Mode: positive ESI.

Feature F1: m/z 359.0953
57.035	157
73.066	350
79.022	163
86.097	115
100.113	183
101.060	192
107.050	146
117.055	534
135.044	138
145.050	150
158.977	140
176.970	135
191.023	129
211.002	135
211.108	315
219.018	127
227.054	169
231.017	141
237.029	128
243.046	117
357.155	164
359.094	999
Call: Losses from the precursor: C5H8O4 to 227.054. Low-mass fragments fit 117.055 C5H9O3+, 100.113 C6H14N+, 86.097 C5H12N+, 73.066 C4H9O+, 57.035 C3H5O+. Commonly read as 86.097 (leucine or isoleucine immonium), though other structures fit. It comes off at 132 s.

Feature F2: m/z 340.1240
57.035	234 = C3H5O+
73.066	391 = C4H9O+
79.022	72
89.024	203 = C3H5O3+
99.045	77 = C5H7O2+
101.060	118 = C5H9O2+
103.040	288 = C4H7O3+
107.050	213 = C7H7O+
115.039	85 = C5H7O3+
117.055	329 = C5H9O3+
119.034	104 = C4H7O4+
143.071	121
145.050	307 = C6H9O4+
150.951	80
175.061	93 = C7H11O5+
187.060	105 = C8H11O5+
189.076	999 = C8H13O5+
190.079	81
232.977	82
280.097	184
287.076	183 = C12H15O8+
289.092	76
Call: C12H22NO10+; most likely C12H18O10 as [M+NH4]+. No structure assigned. This scan alone may not settle the call. It comes off at 125 s.

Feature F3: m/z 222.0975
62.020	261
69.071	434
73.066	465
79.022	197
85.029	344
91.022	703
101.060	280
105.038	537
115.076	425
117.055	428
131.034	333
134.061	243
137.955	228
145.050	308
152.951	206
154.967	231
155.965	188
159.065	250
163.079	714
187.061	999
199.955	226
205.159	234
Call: C8H16NO6+; most likely C8H12O6 as [M+NH4]+. No structure assigned. It comes off at 130 s.

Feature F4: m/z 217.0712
57.035	241 = C3H5O+
61.029	53 = C2H5O2+
71.050	132 = C4H7O+
73.029	71 = C3H5O2+
73.066	422 = C4H9O+
75.045	77 = C3H7O2+
86.061	77
87.045	87 = C4H7O2+
99.045	404 = C5H7O2+
101.024	999 = C4H5O3+
101.060	136 = C5H9O2+
102.027	46
115.039	62 = C5H7O3+
117.055	624 = C5H9O3+
118.058	39
127.039	88 = C6H7O3+
145.050	67 = C6H9O4+
155.070	90 = C8H11O3+
158.060	223
159.007	47
175.060	42 = C7H11O5+
217.071	155 = C9H13O6+ precursor
Call: C9H13O6+; most likely C9H12O6 as [M+H]+. No structure assigned. It comes off at 132 s.

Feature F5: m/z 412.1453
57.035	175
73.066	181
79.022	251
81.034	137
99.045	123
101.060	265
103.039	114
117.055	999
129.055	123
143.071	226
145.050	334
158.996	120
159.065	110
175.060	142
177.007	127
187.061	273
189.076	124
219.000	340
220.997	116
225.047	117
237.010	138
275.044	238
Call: Low-mass fragments fit 117.055 C5H9O3+, 103.039 C4H7O3+, 101.060 C5H9O2+, 99.045 C5H7O2+, 81.034 C5H5O+, 73.066 C4H9O+, 57.035 C3H5O+. It comes off at 127 s.

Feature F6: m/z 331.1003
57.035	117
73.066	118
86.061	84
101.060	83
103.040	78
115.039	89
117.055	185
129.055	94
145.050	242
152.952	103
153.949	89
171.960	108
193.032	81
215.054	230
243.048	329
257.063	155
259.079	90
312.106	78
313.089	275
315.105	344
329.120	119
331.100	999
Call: Low-mass fragments fit 117.055 C5H9O3+, 115.039 C5H7O3+, 103.040 C4H7O3+, 101.060 C5H9O2+, 86.061 C4H8NO+, 73.066 C4H9O+, 57.035 C3H5O+. It comes off at 127 s.

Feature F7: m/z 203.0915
73.029	33
73.066	999 = C4H9O+
74.069	56
83.050	40 = C5H7O+
84.045	371
85.029	705 = C4H5O2+
85.066	82 = C5H9O+
86.061	47
101.024	218 = C4H5O3+
101.060	180 = C5H9O2+
103.040	115 = C4H7O3+
111.044	40 = C6H7O2+
113.024	69 = C5H5O3+
113.060	122 = C6H9O2+
115.076	64 = C6H11O2+
129.055	80 = C6H9O3+
130.050	557
131.034	320 = C5H7O4+
131.070	42 = C6H11O3+
184.097	43
185.081	148 = C9H13O4+
203.092	145 = C9H15O5+ precursor
Call: Tentative composition C9H15O5+. Another ion of the same compound would help confirm this. It comes off at 130 s.

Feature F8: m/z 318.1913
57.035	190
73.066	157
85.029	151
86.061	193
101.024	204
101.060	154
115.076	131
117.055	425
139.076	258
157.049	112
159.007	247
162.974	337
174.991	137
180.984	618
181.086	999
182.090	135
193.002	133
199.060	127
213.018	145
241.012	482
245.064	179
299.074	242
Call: Tentative composition C15H28NO6+. This spectrum alone may not be enough to confirm it. Much of the strong signal is not assigned to this ion. It comes off at 129 s.

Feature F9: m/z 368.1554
57.035	220 = C3H5O+
73.066	314 = C4H9O+
79.022	490
81.034	221 = C5H5O+
101.060	255 = C5H9O2+
103.040	238 = C4H7O3+
105.037	262
111.044	206 = C6H7O2+
115.040	308 = C5H7O3+
117.055	886 = C5H9O3+
129.055	403 = C6H9O3+
143.071	450
145.050	999 = C6H9O4+
171.066	177 = C8H11O4+
191.056	198 = C7H11O6+
199.061	223 = C9H11O5+
203.055	392 = C8H11O6+
215.055	466
243.050	259
261.061	315
315.107	398 = C14H19O8+
333.119	716 = C14H21O9+
Call: Tentative composition C14H26NO10+. It comes off at 128 s.

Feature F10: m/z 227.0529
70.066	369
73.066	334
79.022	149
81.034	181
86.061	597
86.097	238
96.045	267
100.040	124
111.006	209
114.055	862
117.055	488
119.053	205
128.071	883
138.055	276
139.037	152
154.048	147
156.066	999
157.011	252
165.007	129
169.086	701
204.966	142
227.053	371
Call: Low-mass fragments fit 117.055 C5H9O3+, 96.045 C5H6NO+, 81.034 C5H5O+, 73.066 C4H9O+. It comes off at 129 s.

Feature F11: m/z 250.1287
57.035	285 = C3H5O+
71.050	204 = C4H7O+
73.066	957 = C4H9O+
75.045	335 = C3H7O2+
79.022	238
101.024	464 = C4H5O3+
101.061	738 = C5H9O2+
102.027	229
105.038	210
115.039	396 = C5H7O3+
117.055	994 = C5H9O3+
121.029	522 = C7H5O2+
129.055	228 = C6H9O3+
131.071	260 = C6H11O3+
143.034	499
150.951	420
151.039	651 = C8H7O3+
168.962	229
175.061	244 = C7H11O5+
176.064	307
186.113	326 = C9H16NO3+
215.092	999 = C10H15O5+
Call: Tentative composition C10H20NO6+. It comes off at 130 s.

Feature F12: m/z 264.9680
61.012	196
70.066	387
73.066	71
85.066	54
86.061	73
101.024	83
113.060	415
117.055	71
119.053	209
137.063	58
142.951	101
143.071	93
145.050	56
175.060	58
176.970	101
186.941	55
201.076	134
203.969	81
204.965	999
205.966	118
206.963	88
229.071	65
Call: Unknown. It comes off at 130 s.

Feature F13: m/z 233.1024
57.035	388 = C3H5O+
61.030	67 = C2H5O2+
71.014	66 = C3H3O2+
71.050	188 = C4H7O+
73.066	80 = C4H9O+
75.045	392 = C3H7O2+
87.045	58 = C4H7O2+
89.024	110 = C3H5O3+
101.024	81 = C4H5O3+
105.038	80
113.060	229 = C6H9O2+
117.055	999 = C5H9O3+
131.071	101 = C6H11O3+
141.055	461 = C7H9O3+
145.050	59 = C6H9O4+
146.061	93
158.060	144
159.065	51
187.097	325 = C9H15O4+
215.092	639 = C10H15O5+
216.095	68
233.102	108 = C10H17O6+ precursor
Call: Tentative composition C10H17O6+. It comes off at 132 s.

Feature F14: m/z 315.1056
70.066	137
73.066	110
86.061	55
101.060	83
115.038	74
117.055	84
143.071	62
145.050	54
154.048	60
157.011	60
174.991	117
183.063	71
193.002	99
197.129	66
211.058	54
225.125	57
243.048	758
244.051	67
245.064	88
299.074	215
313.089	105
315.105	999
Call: Low-mass fragments fit 117.055 C5H9O3+, 86.061 C4H8NO+, 73.066 C4H9O+, 70.066 C4H8N+. Commonly read as 70.066 (proline immonium), though other structures fit. It comes off at 132 s.

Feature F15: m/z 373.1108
79.022	166
100.113	172
101.061	196 = C5H9O2+
107.050	92 = C7H7O+
117.055	254 = C5H9O3+
129.055	99 = C6H9O3+
135.045	136 = C8H7O2+
151.039	167 = C8H7O3+
151.959	107
165.938	123
179.034	230 = C9H7O4+
185.043	100 = C6H10NaO5+
195.949	496 = C3O10+•
211.963	155
213.960	200
257.063	191 = C9H14NaO7+
285.096	139 = C11H18NaO7+
301.054	277 = C10H14NaO9+
301.091	104
309.123	90
319.103	115
373.111	999 = C14H22NaO10+ precursor
Call: Tentative composition C14H22NaO10+. It comes off at 128 s.

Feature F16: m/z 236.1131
57.035	194 = C3H5O+
73.066	999 = C4H9O+
79.022	158
85.066	140 = C5H9O+
101.024	506 = C4H5O3+
101.060	361 = C5H9O2+
103.040	153 = C4H7O3+
105.038	203
113.060	638 = C6H9O2+
115.076	133 = C6H11O2+
117.055	824 = C5H9O3+
119.053	447
120.081	211
129.019	185 = C5H5O4+
129.055	131 = C6H9O3+
146.060	258
158.060	532
174.991	110
176.970	286
193.002	110
201.076	936 = C9H13O5+
203.092	177
Call: Tentative composition C9H18NO6+. It comes off at 131 s.

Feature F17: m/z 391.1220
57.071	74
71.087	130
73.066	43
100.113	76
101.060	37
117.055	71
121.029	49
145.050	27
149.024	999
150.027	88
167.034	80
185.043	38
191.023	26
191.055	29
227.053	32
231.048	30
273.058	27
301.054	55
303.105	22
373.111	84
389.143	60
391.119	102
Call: Low-mass fragments fit 117.055 C5H9O3+, 100.113 C6H14N+, 71.087 C5H11+, 57.071 C4H9+. It comes off at 133 s.

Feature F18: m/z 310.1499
73.065	239 = C4H9O+
75.044	111 = C3H7O2+
101.024	186 = C4H5O3+
101.060	430 = C5H9O2+
103.040	102 = C4H7O3+
117.055	199 = C5H9O3+
119.053	144
129.055	184 = C6H9O3+
143.071	139
145.050	299 = C6H9O4+
152.034	69 = C7H6NO3+
175.060	476 = C7H11O5+
183.065	81 = C9H11O4+
185.045	260
203.055	362
227.053	73
257.065	93
259.081	211
273.097	88
275.077	175
275.112	999 = C12H19O7+
276.116	156
Call: C12H24NO8+; most likely C12H20O8 as [M+NH4]+. No structure assigned. It comes off at 130 s.

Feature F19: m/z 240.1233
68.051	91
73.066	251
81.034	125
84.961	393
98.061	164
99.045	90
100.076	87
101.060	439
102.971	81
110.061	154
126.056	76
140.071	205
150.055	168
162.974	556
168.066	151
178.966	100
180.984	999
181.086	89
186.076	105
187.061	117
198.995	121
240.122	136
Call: Low-mass fragments fit 101.060 C5H9O2+, 100.076 C5H10NO+, 99.045 C5H7O2+, 98.061 C5H8NO+, 81.034 C5H5O+, 73.066 C4H9O+, 68.051 C4H6N+. It comes off at 126 s.

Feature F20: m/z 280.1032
57.035	160 = C3H5O+
73.066	155 = C4H9O+
75.045	85 = C3H7O2+
79.022	240
84.045	120
85.029	80 = C4H5O2+
101.024	343 = C4H5O3+
101.060	82 = C5H9O2+
117.055	422 = C5H9O3+
129.055	98 = C6H9O3+
130.050	406
145.050	999 = C6H9O4+
175.060	321 = C7H11O5+
180.984	76
184.097	103 = C9H14NO3+
185.045	105 = C8H9O5+
199.060	255 = C9H11O5+
202.108	88 = C9H16NO4+
227.055	95 = C10H11O6+
245.066	928 = C10H13O7+
246.069	118
247.118	463
Call: Tentative composition C10H18NO8+. It comes off at 131 s.

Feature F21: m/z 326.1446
57.035	118 = C3H5O+
73.066	141 = C4H9O+
79.022	124
101.024	82 = C4H5O3+
101.060	236 = C5H9O2+
103.040	72 = C4H7O3+
111.045	162 = C6H7O2+
115.039	99 = C5H7O3+
117.055	541 = C5H9O3+
129.055	592 = C6H9O3+
145.050	999 = C6H9O4+
146.053	77
175.060	127 = C7H11O5+
189.076	79 = C8H13O5+
199.061	134 = C9H11O5+
217.071	69 = C9H13O6+
227.055	128 = C10H11O6+
273.061	67
273.097	447 = C12H17O7+
275.112	150
291.108	127 = C12H19O8+
294.244	70
Call: C12H24NO9+; most likely C12H20O9 as [M+NH4]+. No structure assigned. It comes off at 128 s.

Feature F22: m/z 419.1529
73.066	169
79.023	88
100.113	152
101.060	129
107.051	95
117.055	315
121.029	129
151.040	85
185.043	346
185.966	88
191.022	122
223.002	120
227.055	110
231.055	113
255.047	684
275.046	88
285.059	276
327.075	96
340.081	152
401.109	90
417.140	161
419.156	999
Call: Low-mass fragments fit 117.055 C5H9O3+, 107.051 C7H7O+, 101.060 C5H9O2+, 100.113 C6H14N+, 73.066 C4H9O+. It comes off at 133 s.

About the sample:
Organism: Fusarium fujikuroi
Instrument: Q Exactive
Sample metadata: material: culture extract; medium: high-nitrogen ICI medium (60 mM NH4NO3); treatment: conditioned medium of R. solanacearum ΔrmyA mutant (no ralsolamycin)
Dataset: Fusarium
